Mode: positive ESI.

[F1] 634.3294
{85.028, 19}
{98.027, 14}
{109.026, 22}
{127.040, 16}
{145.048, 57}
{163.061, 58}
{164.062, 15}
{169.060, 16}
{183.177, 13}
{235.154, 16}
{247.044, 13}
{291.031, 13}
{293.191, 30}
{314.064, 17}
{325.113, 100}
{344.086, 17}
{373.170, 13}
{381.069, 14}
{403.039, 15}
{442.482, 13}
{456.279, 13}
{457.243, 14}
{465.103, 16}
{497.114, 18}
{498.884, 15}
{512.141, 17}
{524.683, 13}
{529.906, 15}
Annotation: Best ion formula, uncertain: C26H52NO16+. Estimated probability 0.66. Observed at 3.5 min.
Annotated peaks: m/z 85.028 C4H5O2+; m/z 127.040 C6H7O3+; m/z 145.048 C6H9O4+; m/z 163.061 C6H11O5+; m/z 235.154 C11H23O5+; m/z 247.044 C9H11O8+; m/z 293.191 C21H25O+; m/z 325.113 C12H21O10+; m/z 373.170 C14H29O11+; m/z 456.279 C20H42NO10+; m/z 457.243 C23H37O9+
Candidates for C26H48O16 [M+NH4]+, with the chance of each: CCCCCCCCOC1OC(COC2OC(CO)C(O)C(O)C2O)C(O)C(OC2OC(CO)C(O)C(O)C2O)C1O, p=19%; CCCCCCCCOC1OC(COC2OC(COC3OC(CO)C(O)C(O)C3O)C(O)C(O)C2O)C(O)C(O)C1O, p=11%; CCCCCCCCOC1OC(CO)C(OC2OC(CO)C(OC3OC(CO)C(O)C(O)C3O)C(O)C2O)C(O)C1O, p=5%; CCCCCCCCOC1OC(COC2OC(CO)C(O)C(O)C2O)C(OC2OC(CO)C(O)C(O)C2O)C(O)C1O, p=4%; CCCCCCCCOC1OC(CO)C(O)C(OC2OC(CO)C(O)C(OC3OC(CO)C(O)C(O)C3O)C2O)C1O, p=4%; none of these, p=57%

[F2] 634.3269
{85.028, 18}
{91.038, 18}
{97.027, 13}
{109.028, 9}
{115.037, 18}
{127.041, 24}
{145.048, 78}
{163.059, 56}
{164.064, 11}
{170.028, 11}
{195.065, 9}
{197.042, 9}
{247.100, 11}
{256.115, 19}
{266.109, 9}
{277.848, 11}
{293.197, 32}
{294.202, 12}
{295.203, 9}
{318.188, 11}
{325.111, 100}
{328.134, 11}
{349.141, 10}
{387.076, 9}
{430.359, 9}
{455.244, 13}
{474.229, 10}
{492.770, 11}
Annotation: Best ion formula, uncertain: C26H52NO16+. Estimated probability 0.58. Observed at 3.5 min.
Annotated peaks: m/z 85.028 C4H5O2+; m/z 91.038 C3H7O3+; m/z 97.027 C5H5O2+; m/z 109.028 C6H5O2+; m/z 145.048 C6H9O4+; m/z 163.059 C6H11O5+; m/z 195.065 C10H11O4+; m/z 293.197 C14H29O6+; m/z 318.188 C15H28NO6+; m/z 325.111 C12H21O10+; m/z 328.134 C22H18NO2+; m/z 455.244 C20H39O11+

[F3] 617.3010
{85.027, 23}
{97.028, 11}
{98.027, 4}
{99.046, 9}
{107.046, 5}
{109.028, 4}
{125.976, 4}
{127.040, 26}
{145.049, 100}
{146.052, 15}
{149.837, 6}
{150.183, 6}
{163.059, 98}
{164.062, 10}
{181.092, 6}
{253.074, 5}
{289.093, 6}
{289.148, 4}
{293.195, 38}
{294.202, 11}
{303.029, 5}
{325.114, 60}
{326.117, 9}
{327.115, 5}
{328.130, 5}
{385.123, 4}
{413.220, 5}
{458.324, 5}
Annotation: Ion C26H49O16+, likely [M+H]+ of C26H48O16; structure open. Estimated probability 0.90. Observed at 3.5 min.
Annotated peaks: m/z 85.027 C4H5O2+; m/z 97.028 C5H5O2+; m/z 109.028 C6H5O2+; m/z 127.040 C6H7O3+; m/z 145.049 C6H9O4+; m/z 163.059 C6H11O5+; m/z 289.093 C12H17O8+; m/z 293.195 C14H29O6+; m/z 325.114 C12H21O10+

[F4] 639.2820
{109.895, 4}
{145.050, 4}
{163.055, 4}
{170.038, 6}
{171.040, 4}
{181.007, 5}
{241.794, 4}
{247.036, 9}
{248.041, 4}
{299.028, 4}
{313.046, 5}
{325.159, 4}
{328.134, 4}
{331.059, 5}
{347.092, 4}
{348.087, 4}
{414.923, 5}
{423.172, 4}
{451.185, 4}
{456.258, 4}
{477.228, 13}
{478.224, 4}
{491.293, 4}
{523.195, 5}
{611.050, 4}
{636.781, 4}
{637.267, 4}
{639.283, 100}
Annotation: Ion C26H48NaO16+, likely [M+Na]+ of C26H48O16; structure open. Another ion of the same compound would help confirm this. Estimated probability 0.85. Observed at 3.5 min.
Annotated peaks: m/z 145.050 C6H9O4+; m/z 163.055 C13H7+; m/z 423.172 C14H31O14+; m/z 451.185 C19H31O12+; m/z 477.228 C20H38NaO11+; m/z 523.195 C20H36NaO14+; m/z 639.283 C26H48NaO16+ precursor

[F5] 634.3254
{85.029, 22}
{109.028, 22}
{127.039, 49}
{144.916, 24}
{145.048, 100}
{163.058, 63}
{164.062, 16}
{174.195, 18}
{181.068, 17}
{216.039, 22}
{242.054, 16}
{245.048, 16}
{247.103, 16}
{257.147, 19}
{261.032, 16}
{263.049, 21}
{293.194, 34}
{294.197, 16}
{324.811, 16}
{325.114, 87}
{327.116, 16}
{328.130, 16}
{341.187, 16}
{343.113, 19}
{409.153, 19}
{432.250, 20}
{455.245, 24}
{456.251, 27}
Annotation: Best ion formula, uncertain: C26H52NO16+. Another ion of the same compound would help confirm this. Observed at 3.6 min.

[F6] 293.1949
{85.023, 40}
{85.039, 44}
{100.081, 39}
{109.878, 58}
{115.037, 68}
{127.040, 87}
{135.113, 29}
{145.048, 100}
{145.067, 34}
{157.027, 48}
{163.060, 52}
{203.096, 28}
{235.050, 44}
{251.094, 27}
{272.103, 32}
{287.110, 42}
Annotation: Composition C14H29O6+; not identified further. This scan alone may not settle the call. Much of the strong signal is not assigned to this ion. Observed at 3.6 min.

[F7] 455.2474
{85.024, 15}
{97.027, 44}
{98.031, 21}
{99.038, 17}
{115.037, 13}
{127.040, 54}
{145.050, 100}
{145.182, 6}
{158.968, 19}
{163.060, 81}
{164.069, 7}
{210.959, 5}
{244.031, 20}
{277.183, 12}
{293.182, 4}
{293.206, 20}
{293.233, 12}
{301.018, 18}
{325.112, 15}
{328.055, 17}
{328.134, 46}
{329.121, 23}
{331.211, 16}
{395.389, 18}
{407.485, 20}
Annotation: Best ion formula, uncertain: C20H39O11+. Estimated probability 0.58. Observed at 3.6 min.
Annotated peaks: m/z 97.027 C5H5O2+; m/z 127.040 C6H7O3+; m/z 145.050 C6H9O4+; m/z 163.060 C6H11O5+; m/z 293.233 C15H33O5+; m/z 325.112 C12H21O10+; m/z 331.211 C17H31O6+

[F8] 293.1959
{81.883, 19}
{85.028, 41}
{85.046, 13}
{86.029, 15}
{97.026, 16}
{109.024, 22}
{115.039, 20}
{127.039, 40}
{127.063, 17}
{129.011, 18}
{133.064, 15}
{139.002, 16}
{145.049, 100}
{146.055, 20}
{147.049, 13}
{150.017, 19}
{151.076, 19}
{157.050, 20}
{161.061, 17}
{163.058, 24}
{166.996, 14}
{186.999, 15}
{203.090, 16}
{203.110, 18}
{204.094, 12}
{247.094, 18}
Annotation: Ion C14H29O6+, likely [M+H]+ of C14H28O6; structure open. Observed at 3.6 min.

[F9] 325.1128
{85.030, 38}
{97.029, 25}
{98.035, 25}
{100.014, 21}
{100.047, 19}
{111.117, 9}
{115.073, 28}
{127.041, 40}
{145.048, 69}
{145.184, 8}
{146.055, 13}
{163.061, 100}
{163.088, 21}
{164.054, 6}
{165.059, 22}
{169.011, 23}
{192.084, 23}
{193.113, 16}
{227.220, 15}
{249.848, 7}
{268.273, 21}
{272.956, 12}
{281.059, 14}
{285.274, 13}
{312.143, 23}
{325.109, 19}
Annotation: Composition C12H21O10+; not identified further. Observed at 3.6 min.

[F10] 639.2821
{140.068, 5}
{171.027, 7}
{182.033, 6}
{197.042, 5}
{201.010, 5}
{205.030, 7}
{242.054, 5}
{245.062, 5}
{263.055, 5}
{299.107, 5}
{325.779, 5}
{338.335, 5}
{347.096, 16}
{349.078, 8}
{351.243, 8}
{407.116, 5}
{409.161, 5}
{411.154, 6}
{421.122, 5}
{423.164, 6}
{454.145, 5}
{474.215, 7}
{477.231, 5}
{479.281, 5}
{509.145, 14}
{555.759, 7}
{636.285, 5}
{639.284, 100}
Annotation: Best ion formula, uncertain: C26H48NaO16+. Another ion of the same compound would help confirm this. Estimated probability 0.64. Observed at 3.7 min.
Annotated peaks: m/z 197.042 C7H10NaO5+; m/z 245.062 C8H14NaO7+; m/z 299.107 C21H15O2+; m/z 349.078 C13H17O11+; m/z 407.116 C14H24NaO12+; m/z 421.122 C13H25O15+; m/z 477.231 C20H38NaO11+; m/z 509.145 C18H30NaO15+; m/z 639.284 C26H48NaO16+ precursor

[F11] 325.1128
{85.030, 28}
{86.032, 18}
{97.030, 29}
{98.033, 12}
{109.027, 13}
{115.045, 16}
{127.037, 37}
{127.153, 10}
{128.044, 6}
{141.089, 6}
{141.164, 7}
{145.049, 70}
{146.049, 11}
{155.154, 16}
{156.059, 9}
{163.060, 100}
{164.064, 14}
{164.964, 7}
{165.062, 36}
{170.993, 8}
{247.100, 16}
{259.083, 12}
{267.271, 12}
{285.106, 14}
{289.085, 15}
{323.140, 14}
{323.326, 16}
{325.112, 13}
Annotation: Composition C12H21O10+; not identified further. Observed at 3.7 min.

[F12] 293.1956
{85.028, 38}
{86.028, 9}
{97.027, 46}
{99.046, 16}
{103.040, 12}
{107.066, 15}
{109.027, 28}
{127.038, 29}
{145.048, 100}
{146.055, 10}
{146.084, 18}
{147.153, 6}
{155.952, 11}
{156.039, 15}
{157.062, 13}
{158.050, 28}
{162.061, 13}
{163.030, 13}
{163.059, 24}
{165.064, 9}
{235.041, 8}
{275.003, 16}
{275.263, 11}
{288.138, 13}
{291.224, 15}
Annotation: Ion C14H29O6+, likely [M+H]+ of C14H28O6; structure open. Estimated probability 0.82. Observed at 3.7 min.
Annotated peaks: m/z 85.028 C4H5O2+; m/z 97.027 C5H5O2+; m/z 103.040 C4H7O3+; m/z 109.027 C6H5O2+; m/z 127.038 C6H7O3+; m/z 145.048 C6H9O4+; m/z 163.059 C6H11O5+

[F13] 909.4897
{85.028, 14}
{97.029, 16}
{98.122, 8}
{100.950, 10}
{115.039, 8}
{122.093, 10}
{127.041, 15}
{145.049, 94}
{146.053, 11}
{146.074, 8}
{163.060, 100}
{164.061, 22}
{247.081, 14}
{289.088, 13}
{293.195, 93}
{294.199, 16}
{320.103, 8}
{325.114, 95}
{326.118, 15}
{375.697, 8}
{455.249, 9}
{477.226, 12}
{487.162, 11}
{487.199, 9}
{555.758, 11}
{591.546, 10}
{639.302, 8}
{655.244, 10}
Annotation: Small ions: 115.039 C5H7O3+, 85.028 C4H5O2+. Observed at 3.7 min.

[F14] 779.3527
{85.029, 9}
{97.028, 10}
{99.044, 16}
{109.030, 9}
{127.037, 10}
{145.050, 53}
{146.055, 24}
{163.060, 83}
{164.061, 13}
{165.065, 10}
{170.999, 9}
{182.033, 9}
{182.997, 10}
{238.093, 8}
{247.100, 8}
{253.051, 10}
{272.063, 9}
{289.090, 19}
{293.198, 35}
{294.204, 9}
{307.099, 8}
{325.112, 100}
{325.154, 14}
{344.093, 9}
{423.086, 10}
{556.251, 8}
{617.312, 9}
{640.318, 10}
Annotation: Best ion formula, uncertain: C32H59O21+. Estimated probability 0.58. Observed at 3.7 min.
Annotated peaks: m/z 85.029 C4H5O2+; m/z 97.028 C5H5O2+; m/z 99.044 C5H7O2+; m/z 109.030 C6H5O2+; m/z 145.050 C6H9O4+; m/z 163.060 C6H11O5+; m/z 253.051 C15H9O4+; m/z 289.090 C12H17O8+; m/z 293.198 C14H29O6+; m/z 307.099 C19H15O4+; m/z 325.112 C12H21O10+; m/z 423.086 C26H15O6+; m/z 617.312 C30H49O13+

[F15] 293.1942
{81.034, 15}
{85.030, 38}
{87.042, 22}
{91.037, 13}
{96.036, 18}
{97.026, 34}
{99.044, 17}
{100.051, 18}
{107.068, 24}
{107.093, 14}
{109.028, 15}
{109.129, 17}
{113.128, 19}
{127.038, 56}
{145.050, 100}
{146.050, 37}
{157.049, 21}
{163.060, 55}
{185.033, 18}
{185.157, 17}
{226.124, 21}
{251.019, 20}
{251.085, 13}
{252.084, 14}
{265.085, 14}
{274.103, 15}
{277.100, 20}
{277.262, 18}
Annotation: Composition C14H29O6+; not identified further. This scan alone may not settle the call. Much of the strong signal is not assigned to this ion. Observed at 3.7 min.

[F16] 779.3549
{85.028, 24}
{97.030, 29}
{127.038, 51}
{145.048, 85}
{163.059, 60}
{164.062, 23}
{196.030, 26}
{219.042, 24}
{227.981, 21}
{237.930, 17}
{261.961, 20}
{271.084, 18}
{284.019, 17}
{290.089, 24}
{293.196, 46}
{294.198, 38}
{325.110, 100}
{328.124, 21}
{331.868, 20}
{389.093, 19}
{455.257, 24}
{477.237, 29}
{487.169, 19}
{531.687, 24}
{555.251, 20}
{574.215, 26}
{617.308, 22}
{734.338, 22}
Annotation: Best ion formula, uncertain: C32H59O21+. Estimated probability 0.60. Observed at 3.8 min.
Annotated peaks: m/z 85.028 C4H5O2+; m/z 127.038 C6H7O3+; m/z 145.048 C6H9O4+; m/z 163.059 C6H11O5+; m/z 293.196 C14H29O6+; m/z 325.110 C19H17O5+; m/z 477.237 C22H37O11+; m/z 487.169 C18H31O15+; m/z 555.251 C20H43O17+

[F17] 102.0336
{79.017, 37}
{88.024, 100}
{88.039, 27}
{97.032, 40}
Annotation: Best ion formula, uncertain: C7H4N+. Another ion of the same compound would help confirm this. Much of the strong signal is not assigned to this ion. Observed at 3.8 min.

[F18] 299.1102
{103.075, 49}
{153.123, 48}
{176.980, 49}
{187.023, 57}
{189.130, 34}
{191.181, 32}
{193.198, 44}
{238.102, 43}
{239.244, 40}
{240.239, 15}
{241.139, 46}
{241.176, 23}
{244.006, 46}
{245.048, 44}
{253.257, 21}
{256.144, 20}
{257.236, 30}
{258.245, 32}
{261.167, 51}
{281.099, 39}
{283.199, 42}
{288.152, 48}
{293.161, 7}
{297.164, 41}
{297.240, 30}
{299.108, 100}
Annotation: Composition C12H20NaO7+; not identified further. This scan alone may not settle the call. Much of the strong signal is not assigned to this ion. Observed at 3.8 min.

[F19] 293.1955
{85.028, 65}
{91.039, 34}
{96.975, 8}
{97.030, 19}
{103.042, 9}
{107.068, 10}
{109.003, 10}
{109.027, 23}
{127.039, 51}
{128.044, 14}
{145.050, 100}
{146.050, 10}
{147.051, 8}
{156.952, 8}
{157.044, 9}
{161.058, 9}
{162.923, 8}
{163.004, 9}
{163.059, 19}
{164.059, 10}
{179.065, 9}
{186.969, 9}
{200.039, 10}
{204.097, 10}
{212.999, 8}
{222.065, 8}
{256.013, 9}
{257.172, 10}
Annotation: [M+H]+ of C14H28O6; a weak lead is Octyl beta-D-glucopyranoside, CCCCCCCCOC1OC(CO)C(O)C(O)C1O or something close to it. Estimated probability 0.52. Observed at 3.9 min.
Annotated peaks: m/z 85.028 C4H5O2+; m/z 91.039 C3H7O3+; m/z 109.027 C6H5O2+; m/z 127.039 C6H7O3+; m/z 145.050 C6H9O4+; m/z 163.059 C6H11O5+; m/z 257.172 C14H25O4+ (2 H2O lost)

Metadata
Source given for the study: Homo sapiens
Instrument: maXis
Run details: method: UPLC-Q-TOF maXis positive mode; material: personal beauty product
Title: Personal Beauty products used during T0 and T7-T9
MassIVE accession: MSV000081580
